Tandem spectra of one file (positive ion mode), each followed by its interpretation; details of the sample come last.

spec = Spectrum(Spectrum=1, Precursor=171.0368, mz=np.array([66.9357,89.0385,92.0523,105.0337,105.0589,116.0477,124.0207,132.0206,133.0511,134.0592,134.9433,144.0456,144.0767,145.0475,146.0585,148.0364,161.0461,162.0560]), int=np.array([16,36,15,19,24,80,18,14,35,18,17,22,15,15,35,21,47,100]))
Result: No confident formula. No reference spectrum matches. tR 1.6 min.

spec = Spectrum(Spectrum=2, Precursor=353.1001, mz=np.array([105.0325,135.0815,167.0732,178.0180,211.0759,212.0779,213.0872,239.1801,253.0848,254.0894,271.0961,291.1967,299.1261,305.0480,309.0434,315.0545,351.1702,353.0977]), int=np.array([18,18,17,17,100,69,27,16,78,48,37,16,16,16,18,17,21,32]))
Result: Best ion formula, uncertain: C18H18NaO6+. tR 4.2 min.

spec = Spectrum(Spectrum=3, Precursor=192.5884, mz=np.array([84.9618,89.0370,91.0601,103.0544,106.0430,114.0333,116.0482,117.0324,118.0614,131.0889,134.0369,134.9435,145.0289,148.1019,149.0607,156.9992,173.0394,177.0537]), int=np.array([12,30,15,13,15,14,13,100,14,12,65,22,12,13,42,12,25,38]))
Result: No confident formula. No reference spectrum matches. tR 3.1 min.

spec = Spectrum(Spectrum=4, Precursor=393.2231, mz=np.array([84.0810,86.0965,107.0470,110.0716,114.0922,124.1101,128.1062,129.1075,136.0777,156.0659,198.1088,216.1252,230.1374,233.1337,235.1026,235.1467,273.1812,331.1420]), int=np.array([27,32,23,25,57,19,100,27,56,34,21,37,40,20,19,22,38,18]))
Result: Low-mass fragments fit 114.0922 C6H12NO+, 86.0965 C5H12N+, 84.0810 C5H10N+. No confident formula. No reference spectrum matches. tR 3.1 min.

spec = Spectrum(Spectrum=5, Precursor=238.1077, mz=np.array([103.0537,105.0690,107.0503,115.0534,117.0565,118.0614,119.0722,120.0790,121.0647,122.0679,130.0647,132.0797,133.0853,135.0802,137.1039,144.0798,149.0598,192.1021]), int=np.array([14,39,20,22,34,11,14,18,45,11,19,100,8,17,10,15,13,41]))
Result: Tentatively 2-[(2-methoxyacetyl)amino]-3-phenylpropanoic acid, COCC(=O)NC(Cc1ccccc1)C(=O)O or a related isomer (C12H15NO4, [M+H]+). Likely class: Carboxylic acids and derivatives. tR 0.9 min.
Assigned peaks: 103.0537 C8H7+ loss of C4H9NO4 | 105.0690 C8H9+ loss of C4H7NO4 | 107.0503 C7H7O+ loss of C5H9NO3 | 115.0534 C9H7+ loss of C3H9NO4 | 121.0647 C8H9O+ loss of C4H7NO3 | 130.0647 C9H8N+ loss of C3H8O4 | 132.0797 C9H10N+ loss of C3H6O4 | 135.0802 C9H11O+ loss of C3H5NO3 | 144.0798 C10H10N+ loss of C2H6O4 | 149.0598 C9H9O2+ loss of C3H7NO2 | 192.1021 C11H14NO2+ loss of CH2O2
Structure candidates for C12H15NO4 [M+H]+, most likely first: 0.33 2-[(2-methoxyacetyl)amino]-3-phenylpropanoic acid, COCC(=O)NC(Cc1ccccc1)C(=O)O | 0.05 N-lactoyl-phenylalanine, CC(O)C(=O)NC(Cc1ccccc1)C(=O)O | 0.62 other

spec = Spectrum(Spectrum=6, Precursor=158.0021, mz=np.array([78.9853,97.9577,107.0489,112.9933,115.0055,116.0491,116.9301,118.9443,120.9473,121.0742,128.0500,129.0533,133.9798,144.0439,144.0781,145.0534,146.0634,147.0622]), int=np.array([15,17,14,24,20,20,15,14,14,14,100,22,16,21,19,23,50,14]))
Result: No confident formula. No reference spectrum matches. tR 2.5 min.

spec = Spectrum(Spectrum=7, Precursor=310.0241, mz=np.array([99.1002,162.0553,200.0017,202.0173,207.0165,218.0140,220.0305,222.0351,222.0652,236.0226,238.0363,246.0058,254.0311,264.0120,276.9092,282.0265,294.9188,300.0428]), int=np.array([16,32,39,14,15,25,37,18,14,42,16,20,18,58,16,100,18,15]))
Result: Best ion formula, uncertain: C12H9ClN3O5+. This scan alone may not settle the call. tR 1.6 min.

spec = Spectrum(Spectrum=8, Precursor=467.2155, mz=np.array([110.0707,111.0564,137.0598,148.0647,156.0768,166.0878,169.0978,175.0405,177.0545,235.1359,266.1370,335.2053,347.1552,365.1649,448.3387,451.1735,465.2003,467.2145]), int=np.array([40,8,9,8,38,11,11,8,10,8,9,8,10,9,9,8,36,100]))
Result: Best ion formula, uncertain: C24H32N2NaO6+. This ion alone may not settle the call. tR 3.8 min.
Assigned peaks: 111.0564 C5H7N2O+ | 137.0598 C8H9O2+ | 177.0545 C10H9O3+ | 347.1552 C16H24N2NaO5+ loss of C8H8O | 467.2145 C24H32N2NaO6+ precursor

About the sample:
Sample origin: Mus musculus
Mass spectrometer: maXis
Study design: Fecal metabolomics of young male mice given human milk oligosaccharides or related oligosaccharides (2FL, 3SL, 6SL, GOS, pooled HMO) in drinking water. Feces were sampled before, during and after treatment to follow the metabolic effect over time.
Sample: method: C18 reverse phase, positive ESI LC-MS/MS; treatment stage: Treatment; material: feces; time: day of treatment: d2; treatment: GOS in drinking water
Accession: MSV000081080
